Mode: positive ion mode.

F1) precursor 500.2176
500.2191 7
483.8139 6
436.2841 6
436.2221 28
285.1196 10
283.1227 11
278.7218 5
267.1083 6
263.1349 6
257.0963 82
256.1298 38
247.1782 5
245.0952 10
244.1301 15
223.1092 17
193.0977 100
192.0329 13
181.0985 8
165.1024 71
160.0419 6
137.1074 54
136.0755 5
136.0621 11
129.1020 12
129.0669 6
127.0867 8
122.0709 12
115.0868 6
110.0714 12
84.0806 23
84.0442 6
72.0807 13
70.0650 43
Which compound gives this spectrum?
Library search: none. Formula: undetermined. Low-mass fragments fit 165.1024 C9H13N2O+, 137.1074 C8H13N2+, 127.0867 C6H11N2O+, 122.0709 C6H8N3+, 115.0868 C5H11N2O+, 110.0714 C5H8N3+, 84.0806 C5H10N+, 84.0442 C4H6NO+, 72.0807 C4H10N+, 70.0650 C4H8N+. Possible markers: 84.0806 (lysine or pipecolate immonium), 70.0650 (proline immonium). tR 75 s.

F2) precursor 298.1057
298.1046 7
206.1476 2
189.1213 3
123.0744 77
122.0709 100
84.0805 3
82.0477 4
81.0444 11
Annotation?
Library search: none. Formula: undetermined. Low-mass fragments fit 122.0709 C6H8N3+, 81.0444 C4H5N2+. tR 81 s.

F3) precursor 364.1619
364.1624 5 C16H22N5O5+ (precursor)
235.1206 2
217.0647 14
209.0924 7 C10H13N2O3+
191.0818 5 C10H11N2O2+
181.0974 24 C9H13N2O2+
156.0768 90 C6H10N3O2+
130.0863 2
129.1021 7 C6H13N2O+
122.0712 7 C6H8N3+
115.0862 3
115.0211 3
114.0371 11
112.0867 3
110.0711 54 C5H8N3+
95.0603 3
86.0962 4 C5H12N+
84.0806 13 C5H10N+
84.0442 15 C4H6NO+
72.0806 4
70.0649 100 C4H8N+
What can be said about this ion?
C16H22N5O5+; most likely C16H21N5O5 as [M+H]+. No structure assigned. Class: Polypeptides. tR 74 s.
Structure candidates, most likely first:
- O=C1CCC(C(=O)N2CCCC2C(=O)NC(Cc2cnc[nH]2)C(=O)O)N1 as [M+H]+ (in silico): 0.17
- NC(CCC(=O)O)C(=O)N1CCCC1C(=O)NC(Cc1cnc[nH]1)C(=O)O as [M+H-H2O]+: 0.08
- O=C1CCC(C(=O)NC(CC2C=NC=N2)C(=O)N2CCCC2C(=O)O)N1 as [M+H]+: 0.03
- other: 0.72

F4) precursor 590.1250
461.1460 16
460.1494 2
317.0923 10
316.0982 3
315.0969 3
290.0648 2
288.0638 4
283.1222 3
227.0673 5
179.0487 3
167.0933 3
153.0413 2
152.0567 100 C5H6N5O+
139.0979 3
136.0619 4 C5H6N5+
129.1024 6 C6H13N2O+
122.0712 22 C6H8N3+
115.0212 3
110.0707 3
97.0282 15 C5H5O2+
84.0807 4
84.0444 2
Best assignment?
C19H25N7O13P+; most likely C19H24N7O13P as [M+H]+. No structure assigned. tR 75 s.
Structure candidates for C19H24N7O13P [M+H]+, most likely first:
- Nc1nc2c(ncn2C2OC(CO)C(OP(=O)(O)OCC3OC(n4ccc(=O)[nH]c4=O)C(O)C3O)C2O)c(=O)[nH]1: 0.12
- N=c1nc(O)c2ncn(C3OC(COP(=O)(O)OC4C(O)C(CO)OC4n4ccc(O)nc4=O)C(O)C3O)c2[nH]1: 0.10
- Nc1nc2c(ncn2C2OC(COP(=O)(O)OC3C(CO)OC(n4ccc(=O)[nH]c4=O)C3O)C(O)C2O)c(=O)[nH]1: 0.04
- other: 0.74

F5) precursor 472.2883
472.2905 13 C20H38N7O6+ (precursor)
228.1826 8 C10H22N5O+
217.1183 10 C9H17N2O4+
211.1557 16 C10H19N4O+
203.1028 100 C8H15N2O4+
201.1245 4
199.0714 26 C8H11N2O4+
191.9169 3
189.0328 5
167.0638 8
157.1087 9 C6H13N4O+
150.0568 3
136.0616 4
129.1019 12 C6H13N2O+
116.0708 4
115.0860 3
112.0867 4 C5H10N3+
102.1367 3
86.0964 4
84.0807 9 C5H10N+
84.0441 4
72.0804 4
70.0649 97 C4H8N+
What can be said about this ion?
The ion is C20H38N7O6+. A better scan would help confirm this. tR 82 s.

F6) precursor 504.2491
474.9376 6
459.8291 4
458.1229 4
440.2597 52
413.2330 10
331.2127 7
315.2039 21 C14H27N4O4+
302.1573 4 C18H24NOS+
266.1525 5
261.0891 5
260.1975 8 C12H26N3O3+
246.8075 4
245.1297 5 C14H17N2O2+
244.1663 100 C11H22N3O3+
226.1561 24
190.0536 46 C7H12NO3S+
189.0879 7 C7H13N2O4+
175.1194 27 C6H15N4O2+
169.0968 5 C8H13N2O2+
167.0819 13 C8H11N2O2+
162.0583 4 C6H12NO2S+
158.0925 8 C6H12N3O2+
147.1129 29 C6H15N2O2+
141.1025 9 C7H13N2O+
139.0860 6 C7H11N2O+
130.0862 8 C6H12NO2+
129.1021 31 C6H13N2O+
110.0716 5 C5H8N3+
98.0602 13 C5H8NO+
86.0964 7 C5H12N+
84.0807 27 C5H10N+
73.9383 4
72.0808 7 C4H10N+
70.0650 45 C4H8N+
What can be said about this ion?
Ion formula probably C21H38N5O7S+. A better scan would help confirm this. tR 82 s.
Structure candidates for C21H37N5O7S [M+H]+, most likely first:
- CSCCC(NC(=O)C1CCCN1C(=O)C(CCC(=O)O)NC(=O)C(N)CCCCN)C(=O)O (in silico): 0.10
- other: 0.90

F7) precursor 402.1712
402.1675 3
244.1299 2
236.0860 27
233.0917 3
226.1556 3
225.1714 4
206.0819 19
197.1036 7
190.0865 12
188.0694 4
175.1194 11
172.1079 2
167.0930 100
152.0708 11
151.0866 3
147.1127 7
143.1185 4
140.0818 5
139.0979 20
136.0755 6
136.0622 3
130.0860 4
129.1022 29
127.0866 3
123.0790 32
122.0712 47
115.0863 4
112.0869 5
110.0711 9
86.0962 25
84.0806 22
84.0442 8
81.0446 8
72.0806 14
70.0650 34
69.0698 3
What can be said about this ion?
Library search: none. Candidate ion formulas, none certain: C18H24N7O2S+ 0.17. Low-mass fragments fit 152.0708 C8H10NO2+, 147.1127 C6H15N2O2+, 140.0818 C6H10N3O+, 139.0979 C6H11N4+, 129.1022 C6H13N2O+, 122.0712 C6H8N3+, 112.0869 C5H10N3+, 110.0711 C5H8N3+, 86.0962 C5H12N+, 84.0806 C5H10N+, 84.0442 C4H6NO+, 81.0446 C4H5N2+, 72.0806 C4H10N+, 70.0650 C4H8N+. Possible markers: 86.0962 (leucine or isoleucine immonium), 84.0806 (lysine or pipecolate immonium), 70.0650 (proline immonium). tR 74 s.

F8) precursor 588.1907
588.1906 20 C22H34N7O8S2+ (precursor)
459.1477 76 C17H27N6O5S2+
441.1393 2
429.1560 5 C16H25N6O6S+
402.1254 3
315.0944 66
308.0912 8
300.1129 19
293.0631 4
288.0652 20
283.1227 22
281.1067 7
265.1114 8
261.0195 3
253.1115 6
233.0595 4
231.0431 5
179.0483 17
177.0323 5
167.0925 17
162.0215 8 C5H8NO3S+
156.0587 8 C6H10N3S+
155.0812 5 C7H11N2O2+
154.0432 3
149.0818 8
144.0477 4
139.0975 8 C6H11N4+
137.0817 3
130.0497 2
124.0864 7 C6H10N3+
123.0788 10
122.0709 100 C6H8N3+
115.0208 16 C5H7OS+
110.0708 8 C5H8N3+
81.0444 3
76.0211 2
Which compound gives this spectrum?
C22H34N7O8S2+; most likely C22H33N7O8S2 as [M+H]+. No structure assigned. tR 76 s.
Structure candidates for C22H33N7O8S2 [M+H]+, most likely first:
- CC(=C(CCO)SSCC(NC(=O)CCC(N)C(=O)O)C(=O)NCC(=O)O)N(C=O)Cc1cnc(C)nc1N (in silico): 0.15
- other: 0.85

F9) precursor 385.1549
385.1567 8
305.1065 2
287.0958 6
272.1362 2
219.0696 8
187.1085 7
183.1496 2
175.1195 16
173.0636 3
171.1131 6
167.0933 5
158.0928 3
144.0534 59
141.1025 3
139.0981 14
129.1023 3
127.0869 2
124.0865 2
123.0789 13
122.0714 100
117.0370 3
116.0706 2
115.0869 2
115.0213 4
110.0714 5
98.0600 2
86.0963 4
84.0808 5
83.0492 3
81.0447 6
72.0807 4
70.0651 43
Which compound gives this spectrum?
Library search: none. Candidate ion formulas, none certain: C16H25N4O5S+ 0.14. Low-mass fragments fit 171.1131 C8H15N2O2+, 139.0981 C6H11N4+, 122.0714 C6H8N3+, 84.0808 C5H10N+, 81.0447 C4H5N2+, 70.0651 C4H8N+. Possible markers: 70.0651 (proline immonium). tR 77 s.

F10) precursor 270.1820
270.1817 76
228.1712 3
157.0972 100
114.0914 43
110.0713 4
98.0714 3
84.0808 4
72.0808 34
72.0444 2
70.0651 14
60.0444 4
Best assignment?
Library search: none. Candidate ion formulas, none certain: C13H24N3O3+ 0.60. The first would be C13H23N3O3 as [M+H]+. If C13H24N3O3+: fragment formulas: 157.0972 C7H13N2O2+, 114.0914 C6H12NO+, 84.0808 C5H10N+, 72.0808 C4H10N+, 70.0651 C4H8N+, 60.0444 C2H6NO+. tR 80 s.

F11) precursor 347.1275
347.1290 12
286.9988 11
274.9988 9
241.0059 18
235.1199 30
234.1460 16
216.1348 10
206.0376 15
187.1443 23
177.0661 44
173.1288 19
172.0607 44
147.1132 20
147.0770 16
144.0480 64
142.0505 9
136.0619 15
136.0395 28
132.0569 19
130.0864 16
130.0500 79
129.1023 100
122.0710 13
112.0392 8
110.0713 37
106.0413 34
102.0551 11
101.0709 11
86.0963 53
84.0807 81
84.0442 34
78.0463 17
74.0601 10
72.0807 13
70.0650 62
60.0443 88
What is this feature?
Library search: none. Candidate ion formulas, none certain: C14H23N2O6S+ 0.50. Losses from the precursor: C8H13NO5 to 144.0480. Low-mass fragments fit 173.1288 C8H17N2O2+, 147.1132 C6H15N2O2+, 147.0770 C5H11N2O3+, 142.0505 C6H8NO3+, 136.0619 C5H6N5+, 130.0864 C6H12NO2+, 130.0500 C5H8NO3+, 129.1023 C6H13N2O+, 122.0710 C6H8N3+, 112.0392 C5H6NO2+, 110.0713 C5H8N3+, 102.0551 C4H8NO2+, 101.0709 C4H9N2O+, 86.0963 C5H12N+, 84.0807 C5H10N+, 84.0442 C4H6NO+, 74.0601 C3H8NO+, 72.0807 C4H10N+, 70.0650 C4H8N+, 60.0443 C2H6NO+. Possible markers: 136.0619 (protonated adenine), 110.0713 (histidine immonium), 86.0963 (leucine or isoleucine immonium). tR 79 s.

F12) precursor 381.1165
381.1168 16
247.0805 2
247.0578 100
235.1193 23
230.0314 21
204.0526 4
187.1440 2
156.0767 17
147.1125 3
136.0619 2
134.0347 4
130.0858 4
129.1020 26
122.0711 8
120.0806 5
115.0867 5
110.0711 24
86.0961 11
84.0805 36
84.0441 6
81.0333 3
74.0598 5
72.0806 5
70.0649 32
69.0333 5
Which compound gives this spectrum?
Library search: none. Candidate ion formulas, none certain: C14H17N6O7+ 0.23. Low-mass fragments fit 156.0767 C6H10N3O2+, 122.0711 C6H8N3+, 110.0711 C5H8N3+, 86.0961 C5H12N+, 84.0805 C5H10N+, 84.0441 C4H6NO+, 74.0598 C3H8NO+, 70.0649 C4H8N+. Possible markers: 110.0711 (histidine immonium), 84.0805 (lysine or pipecolate immonium), 70.0649 (proline immonium). tR 73 s.

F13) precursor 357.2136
357.2151 16 C16H29N4O5+ (precursor)
256.1646 3
246.1817 3
229.1541 3
208.0975 10 C11H14NO3+
190.0863 15 C11H12NO2+
183.1494 3
183.1133 47 C9H15N2O2+
181.0367 6
175.1197 3
156.0767 4 C6H10N3O2+
155.1181 9 C8H15N2O+
155.0816 3
150.0551 34 C8H8NO2+
147.1130 54 C6H15N2O2+
139.0983 5 C6H11N4+
138.0915 6 C8H12NO+
135.0443 3
130.0863 68 C6H12NO2+
129.1024 52 C6H13N2O+
122.0713 17 C6H8N3+
115.0860 3
110.0788 2
110.0714 13 C5H8N3+
86.0963 11 C5H12N+
84.0807 100 C5H10N+
84.0444 16 C4H6NO+
81.0444 2
81.0334 4 C5H5O+
74.0599 6 C3H8NO+
72.0807 36 C4H10N+
70.0651 41 C4H8N+
Identity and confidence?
C16H29N4O5+; most likely C16H28N4O5 as [M+H]+. No structure assigned. Class: Polypeptides. tR 83 s.
Structure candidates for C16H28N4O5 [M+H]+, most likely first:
- PyroGlu-Val-Lys, CC(C)C(NC(=O)C1CCC(=O)N1)C(=O)NC(CCCCN)C(=O)O: 0.47
- other: 0.53

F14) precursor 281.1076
281.1082 16 C12H17N4O2S+ (precursor)
167.0931 9 C7H11N4O+
165.0774 5 C7H9N4O+
149.0821 3
144.0482 5 C6H10NOS+
139.0982 4
138.0666 3
137.0824 8 C6H9N4+
135.0667 3
130.0866 2
129.1024 9 C6H13N2O+
124.0869 23 C6H10N3+
123.0791 100 C6H9N3+•
122.0714 39 C6H8N3+
120.0808 7 C8H10N+
115.0211 6 C5H7OS+
110.0713 77 C5H8N3+
107.0601 2
98.0962 3
95.0603 4 C5H7N2+
86.0964 16 C5H12N+
84.0807 35 C5H10N+
84.0444 8 C4H6NO+
82.0527 4
81.0446 17 C4H5N2+
74.0600 3
72.0806 14 C4H10N+
70.0651 25 C4H8N+
70.0287 2
69.0695 4 C5H9+
67.0540 3
58.0652 2
56.0494 6 C3H6N+
What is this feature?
C12H17N4O2S+; most likely C12H16N4O2S as [M+H]+. No structure assigned. Class: Diazines. tR 73 s.
Structure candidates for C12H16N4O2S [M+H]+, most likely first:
- Cc1ncc(Cn2c(C)c(CCO)sc2=O)c(N)n1: 0.26
- other: 0.74

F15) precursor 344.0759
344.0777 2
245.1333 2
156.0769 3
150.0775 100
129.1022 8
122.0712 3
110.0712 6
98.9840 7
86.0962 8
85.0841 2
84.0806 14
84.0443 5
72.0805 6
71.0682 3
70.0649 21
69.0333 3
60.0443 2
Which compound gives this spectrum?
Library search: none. Candidate ion formulas, none certain: C11H15N5O6P+ 0.65. The first would be C11H14N5O6P as [M+H]+. If C11H15N5O6P+: assigned ions: 150.0775 C6H8N5+, 110.0712 C5H8N3+, 98.9840 H4O4P+, 86.0962 C5H12N+, 84.0806 C5H10N+, 84.0443 C4H6NO+, 72.0805 C4H10N+, 70.0649 C4H8N+. tR 73 s.

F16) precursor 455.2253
358.2115 3
342.2253 21 C16H30N4O4+•
341.2221 8
341.1487 3
326.1848 5
284.1262 4
245.1714 13 C9H21N6O2+
244.1680 12
227.1609 4 C9H19N6O+
226.1575 8
212.1490 7
211.1466 10
187.0726 8 C8H7N6+
184.1536 11
183.1505 16
169.0621 5
156.0780 60
155.0824 9 C7H11N2O2+
147.1135 5 C6H15N2O2+
136.0631 3
130.0880 3
129.1032 12 C6H13N2O+
127.0874 19 C6H11N2O+
126.0553 4
122.0719 4
115.0873 12 C5H11N2O+
110.0720 31 C5H8N3+
102.0555 3
99.0633 3
98.0606 9 C5H8NO+
86.0969 22 C5H12N+
84.0812 12 C5H10N+
84.0448 3
72.0808 3
71.0689 10
70.0655 100 C4H8N+
Identity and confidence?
Ion formula probably C19H31N6O7+. This ion alone may not settle the call. tR 76 s.

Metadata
Organism: Escherichia coli
MS platform: Orbitrap ID-X
Sample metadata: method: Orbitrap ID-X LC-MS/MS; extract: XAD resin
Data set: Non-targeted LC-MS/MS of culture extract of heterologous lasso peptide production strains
